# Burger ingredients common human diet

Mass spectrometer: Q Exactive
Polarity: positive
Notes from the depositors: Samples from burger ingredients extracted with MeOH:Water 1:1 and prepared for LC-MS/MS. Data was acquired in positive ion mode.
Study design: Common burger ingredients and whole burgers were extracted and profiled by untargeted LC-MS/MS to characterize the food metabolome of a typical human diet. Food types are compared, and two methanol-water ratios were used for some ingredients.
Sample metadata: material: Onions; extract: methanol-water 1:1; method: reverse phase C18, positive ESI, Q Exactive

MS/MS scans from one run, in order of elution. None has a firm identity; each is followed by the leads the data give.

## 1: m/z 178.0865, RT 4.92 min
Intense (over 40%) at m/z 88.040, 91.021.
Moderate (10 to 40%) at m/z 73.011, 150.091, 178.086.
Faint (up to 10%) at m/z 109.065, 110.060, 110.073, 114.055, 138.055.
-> Ion formula probably C10H12NO2+.
Peaks: m/z 178.086 precursor; m/z 150.091 C9H12NO+ loss of CO; m/z 138.055 C7H8NO2+ loss of C3H4; m/z 114.055 C5H8NO2+ loss of C5H4; m/z 110.060 C6H8NO+ loss of C4H4O; m/z 109.065 C7H9O+ loss of C3H3NO; m/z 88.040 C3H6NO2+ loss of C7H6

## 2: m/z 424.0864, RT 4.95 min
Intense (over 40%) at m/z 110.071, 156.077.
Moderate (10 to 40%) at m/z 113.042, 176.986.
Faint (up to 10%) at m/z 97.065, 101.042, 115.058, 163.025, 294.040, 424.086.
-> Tentative formulas, best first: C20H20ClN3NaO2S+ (97% of fragment height). By mass alone: 156.077 C6H10N3O2+, 110.071 C5H8N3+.

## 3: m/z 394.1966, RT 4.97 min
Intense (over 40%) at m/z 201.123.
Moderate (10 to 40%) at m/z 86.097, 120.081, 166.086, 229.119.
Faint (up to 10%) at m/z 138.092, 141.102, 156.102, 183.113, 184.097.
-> Tentatively Asp-Ile-Phe, CCC(C)C(NC(=O)C(N)CC(=O)O)C(=O)NC(Cc1ccccc1)C(=O)O or a related isomer (C19H27N3O6, [M+H]+). Likely class: Polypeptides.
Chance of each structure for C19H27N3O6 [M+H]+: Asp-Ile-Phe, CCC(C)C(NC(=O)C(N)CC(=O)O)C(=O)NC(Cc1ccccc1)C(=O)O, p=52%; Asp-Leu-Phe, CC(C)CC(NC(=O)C(N)CC(=O)O)C(=O)NC(Cc1ccccc1)C(=O)O, p=7%; something else, p=41%
Peaks: m/z 229.119 C10H17N2O4+; m/z 201.123 C9H17N2O3+; m/z 183.113 C9H15N2O2+; m/z 166.086 C9H12NO2+; m/z 156.102 C8H14NO2+; m/z 141.102 C7H13N2O+; m/z 120.081 C8H10N+; m/z 86.097 C5H12N+

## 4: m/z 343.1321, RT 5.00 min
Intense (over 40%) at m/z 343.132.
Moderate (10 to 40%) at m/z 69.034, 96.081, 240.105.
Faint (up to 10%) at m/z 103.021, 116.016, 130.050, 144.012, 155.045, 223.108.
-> Ion formula probably C15H23N2O5S+. Likely class: Carboxylic acids and derivatives.
Peaks: m/z 343.132 precursor; m/z 240.105 C12H18NO2S+; m/z 223.108 C11H15N2O3+; m/z 155.045 C6H7N2O3+; m/z 144.012 C5H6NO2S+; m/z 130.050 C5H8NO3+; m/z 116.016 C4H6NOS+; m/z 103.021 C4H7OS+; m/z 96.081 C6H10N+; m/z 69.034 C4H5O+

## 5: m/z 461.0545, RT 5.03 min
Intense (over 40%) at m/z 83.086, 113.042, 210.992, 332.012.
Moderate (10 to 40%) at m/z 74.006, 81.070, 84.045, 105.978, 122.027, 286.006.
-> Neutral losses: C5H7NO3 to 332.012. By mass alone: 84.045 C4H6NO+, 83.086 C6H11+, 81.070 C6H9+.

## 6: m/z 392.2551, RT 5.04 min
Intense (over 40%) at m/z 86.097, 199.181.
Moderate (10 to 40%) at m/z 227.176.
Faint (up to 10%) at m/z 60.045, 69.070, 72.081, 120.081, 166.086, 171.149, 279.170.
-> Tentatively Leu-Leu-Phe, CC(C)CC(N)C(=O)NC(CC(C)C)C(=O)NC(Cc1ccccc1)C(=O)O or a related isomer (C21H33N3O4, [M+H]+).
Chance of each structure for C21H33N3O4 [M+H]+: Leu-Leu-Phe, CC(C)CC(N)C(=O)NC(CC(C)C)C(=O)NC(Cc1ccccc1)C(=O)O, p=21%; Ile-Leu-Phe, CCC(C)C(N)C(=O)NC(CC(C)C)C(=O)NC(Cc1ccccc1)C(=O)O, p=5%; Leu-Ile-Phe, CCC(C)C(NC(=O)C(N)CC(C)C)C(=O)NC(Cc1ccccc1)C(=O)O, p=5%; Ile-Ile-Phe, CCC(C)C(N)C(=O)NC(C(=O)NC(Cc1ccccc1)C(=O)O)C(C)CC, p=4%; something else, p=65%
Peaks: m/z 279.170 C15H23N2O3+; m/z 227.176 C12H23N2O2+; m/z 199.181 C11H23N2O+; m/z 86.097 C5H12N+; m/z 72.081 C4H10N+

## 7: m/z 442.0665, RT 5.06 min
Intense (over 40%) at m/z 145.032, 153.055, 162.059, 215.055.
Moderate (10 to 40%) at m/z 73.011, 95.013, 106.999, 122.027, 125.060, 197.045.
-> Tentative formulas, best first: C18H21ClN3O4S2+ (100% of fragment height). Top candidate: [M+H]+ of C18H20ClN3O4S2. Under C18H21ClN3O4S2+: assigned ions: 215.055 C10H15OS2+, 162.059 C6H12NO2S+, 153.055 C8H9O3+, 145.032 C6H9O2S+, 125.060 C7H9O2+, 122.027 C3H8NO2S+, 106.999 C3H7S2+, 95.013 C5H3O2+, 73.011 C3H5S+.

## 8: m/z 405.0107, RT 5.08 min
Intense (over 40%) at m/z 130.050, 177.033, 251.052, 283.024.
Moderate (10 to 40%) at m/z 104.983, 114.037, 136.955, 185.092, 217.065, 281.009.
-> By mass alone: 130.050 C5H8NO3+.

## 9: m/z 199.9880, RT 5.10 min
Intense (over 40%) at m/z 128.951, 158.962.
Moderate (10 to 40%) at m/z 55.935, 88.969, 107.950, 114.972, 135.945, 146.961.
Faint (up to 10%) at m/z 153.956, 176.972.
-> Likely inorganic or metal-containing ion.

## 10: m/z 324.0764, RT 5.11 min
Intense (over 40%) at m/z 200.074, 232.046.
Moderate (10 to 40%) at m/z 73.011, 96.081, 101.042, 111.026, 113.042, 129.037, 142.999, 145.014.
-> By mass alone: 96.081 C6H10N+.

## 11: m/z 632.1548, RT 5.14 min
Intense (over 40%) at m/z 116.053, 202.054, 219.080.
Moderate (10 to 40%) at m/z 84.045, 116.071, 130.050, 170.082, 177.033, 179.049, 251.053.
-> By mass alone: 170.082 C8H12NO3+, 130.050 C5H8NO3+, 116.071 C5H10NO2+, 84.045 C4H6NO+.

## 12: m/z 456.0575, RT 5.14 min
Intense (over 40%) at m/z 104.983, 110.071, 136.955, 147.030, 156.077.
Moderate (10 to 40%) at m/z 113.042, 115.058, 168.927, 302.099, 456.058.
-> By mass alone: 156.077 C6H10N3O2+, 110.071 C5H8N3+.

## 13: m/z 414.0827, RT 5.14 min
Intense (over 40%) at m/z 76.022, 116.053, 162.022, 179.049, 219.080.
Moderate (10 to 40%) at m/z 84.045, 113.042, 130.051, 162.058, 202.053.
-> By mass alone: 130.051 C5H8NO3+, 84.045 C4H6NO+.

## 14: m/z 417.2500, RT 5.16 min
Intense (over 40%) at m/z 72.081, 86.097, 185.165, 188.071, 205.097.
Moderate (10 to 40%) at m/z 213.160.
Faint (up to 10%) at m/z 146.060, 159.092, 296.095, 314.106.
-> Tentatively CCC(C)C(N)C(=O)NC(C(=O)NC(Cc1c[nH]c2ccccc12)C(=O)O)C(C)C or a related isomer (C22H32N4O4, [M+H]+). Likely class: Polypeptides.
Peaks: m/z 213.160 C11H21N2O2+; m/z 205.097 C11H13N2O2+; m/z 188.071 C11H10NO2+; m/z 185.165 C10H21N2O+; m/z 159.092 C10H11N2+; m/z 146.060 C9H8NO+; m/z 86.097 C5H12N+; m/z 72.081 C4H10N+

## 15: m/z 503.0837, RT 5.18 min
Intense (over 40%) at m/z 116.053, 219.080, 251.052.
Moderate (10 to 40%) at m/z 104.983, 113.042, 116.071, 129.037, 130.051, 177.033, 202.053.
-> By mass alone: 130.051 C5H8NO3+, 116.071 C5H10NO2+.

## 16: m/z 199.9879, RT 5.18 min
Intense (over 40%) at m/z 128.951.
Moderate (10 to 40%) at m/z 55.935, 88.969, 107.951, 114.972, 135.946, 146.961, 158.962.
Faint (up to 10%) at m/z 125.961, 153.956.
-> Likely inorganic or metal-containing ion.

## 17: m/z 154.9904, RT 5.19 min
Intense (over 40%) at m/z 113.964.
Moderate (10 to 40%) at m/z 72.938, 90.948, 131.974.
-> Likely inorganic or metal-containing ion.

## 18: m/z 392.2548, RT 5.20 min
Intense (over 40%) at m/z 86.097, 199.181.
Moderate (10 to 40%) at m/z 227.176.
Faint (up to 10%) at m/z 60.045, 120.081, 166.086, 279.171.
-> Tentatively Leu-Leu-Phe, CC(C)CC(N)C(=O)NC(CC(C)C)C(=O)NC(Cc1ccccc1)C(=O)O or a related isomer (C21H33N3O4, [M+H]+). Likely class: Polypeptides.
Chance of each structure for C21H33N3O4 [M+H]+: Leu-Leu-Phe, CC(C)CC(N)C(=O)NC(CC(C)C)C(=O)NC(Cc1ccccc1)C(=O)O, p=21%; Ile-Leu-Phe, CCC(C)C(N)C(=O)NC(CC(C)C)C(=O)NC(Cc1ccccc1)C(=O)O, p=5%; Leu-Ile-Phe, CCC(C)C(NC(=O)C(N)CC(C)C)C(=O)NC(Cc1ccccc1)C(=O)O, p=5%; Ile-Ile-Phe, CCC(C)C(N)C(=O)NC(C(=O)NC(Cc1ccccc1)C(=O)O)C(C)CC, p=4%; something else, p=65%
Peaks: m/z 279.171 C15H23N2O3+; m/z 227.176 C12H23N2O2+; m/z 199.181 C11H23N2O+; m/z 166.086 C9H12NO2+; m/z 120.081 C8H10N+; m/z 86.097 C5H12N+

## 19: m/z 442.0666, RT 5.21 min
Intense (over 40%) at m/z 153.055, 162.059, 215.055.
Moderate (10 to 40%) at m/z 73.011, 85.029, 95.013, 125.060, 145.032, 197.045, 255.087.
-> Tentative formulas, best first: C18H21ClN3O4S2+ (100% of fragment height). Top candidate: [M+H]+ of C18H20ClN3O4S2. Under C18H21ClN3O4S2+: fragment formulas: 162.059 C6H12NO2S+, 153.055 C8H9O3+, 145.032 C6H9O2S+, 125.060 C7H9O2+, 95.013 C5H3O2+, 85.029 C4H5O2+, 73.011 C3H5S+.

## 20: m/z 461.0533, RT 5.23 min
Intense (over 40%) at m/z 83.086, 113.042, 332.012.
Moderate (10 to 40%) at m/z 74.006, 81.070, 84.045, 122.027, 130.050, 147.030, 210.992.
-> Neutral losses: C5H7NO3 to 332.012. By mass alone: 130.050 C5H8NO3+, 84.045 C4H6NO+, 83.086 C6H11+, 81.070 C6H9+.

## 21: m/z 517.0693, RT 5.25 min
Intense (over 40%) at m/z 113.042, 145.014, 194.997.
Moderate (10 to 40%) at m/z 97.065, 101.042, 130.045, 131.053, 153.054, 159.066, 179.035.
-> By mass alone: 159.066 C7H11O4+, 97.065 C6H9O+.

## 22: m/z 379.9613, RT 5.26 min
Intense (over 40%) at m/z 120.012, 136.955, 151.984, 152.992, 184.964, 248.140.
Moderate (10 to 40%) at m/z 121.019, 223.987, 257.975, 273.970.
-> Not annotated.

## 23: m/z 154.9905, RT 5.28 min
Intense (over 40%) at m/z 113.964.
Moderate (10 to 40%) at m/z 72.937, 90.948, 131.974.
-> Likely inorganic or metal-containing ion.

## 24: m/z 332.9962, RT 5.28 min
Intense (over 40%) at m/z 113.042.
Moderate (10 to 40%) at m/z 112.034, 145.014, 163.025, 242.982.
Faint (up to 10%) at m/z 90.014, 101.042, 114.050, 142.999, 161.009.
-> Tentative formulas, best first: C9H9N4O6S2+ (88% of fragment height). Top candidate: [M+H]+ of C9H8N4O6S2.

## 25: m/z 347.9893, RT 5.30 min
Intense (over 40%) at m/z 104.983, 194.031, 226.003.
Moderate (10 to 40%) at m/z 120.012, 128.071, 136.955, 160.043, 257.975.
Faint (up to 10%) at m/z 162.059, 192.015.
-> By mass alone: 128.071 C6H10NO2+.

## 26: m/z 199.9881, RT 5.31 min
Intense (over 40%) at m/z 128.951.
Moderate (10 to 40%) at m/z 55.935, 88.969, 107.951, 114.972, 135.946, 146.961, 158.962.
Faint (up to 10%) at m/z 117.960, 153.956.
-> Likely inorganic or metal-containing ion.

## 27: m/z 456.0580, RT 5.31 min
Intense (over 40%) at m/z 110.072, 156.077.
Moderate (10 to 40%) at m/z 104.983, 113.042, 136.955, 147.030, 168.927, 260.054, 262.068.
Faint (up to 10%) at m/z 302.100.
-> By mass alone: 156.077 C6H10N3O2+, 110.072 C5H8N3+.

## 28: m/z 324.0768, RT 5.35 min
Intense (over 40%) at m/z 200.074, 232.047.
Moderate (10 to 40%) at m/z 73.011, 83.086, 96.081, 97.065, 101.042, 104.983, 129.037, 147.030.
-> Ion formula probably C12H22NO3S3+.
Peaks: m/z 232.047 C9H14NO2S2+ loss of C3H8OS; m/z 200.074 C9H14NO2S+; m/z 147.030 C6H11S2+; m/z 129.037 C6H9OS+; m/z 104.983 C3H5S2+; m/z 101.042 C5H9S+; m/z 97.065 C6H9O+; m/z 96.081 C6H10N+; m/z 83.086 C6H11+; m/z 73.011 C3H5S+

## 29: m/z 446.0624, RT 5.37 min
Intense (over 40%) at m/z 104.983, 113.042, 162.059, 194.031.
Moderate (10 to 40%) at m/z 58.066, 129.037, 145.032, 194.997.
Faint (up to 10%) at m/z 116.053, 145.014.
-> By mass alone: 58.066 C3H8N+.

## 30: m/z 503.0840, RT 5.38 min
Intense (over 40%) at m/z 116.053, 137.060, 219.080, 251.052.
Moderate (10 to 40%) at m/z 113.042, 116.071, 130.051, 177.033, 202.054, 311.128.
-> By mass alone: 137.060 C8H9O2+, 130.051 C5H8NO3+, 116.071 C5H10NO2+.
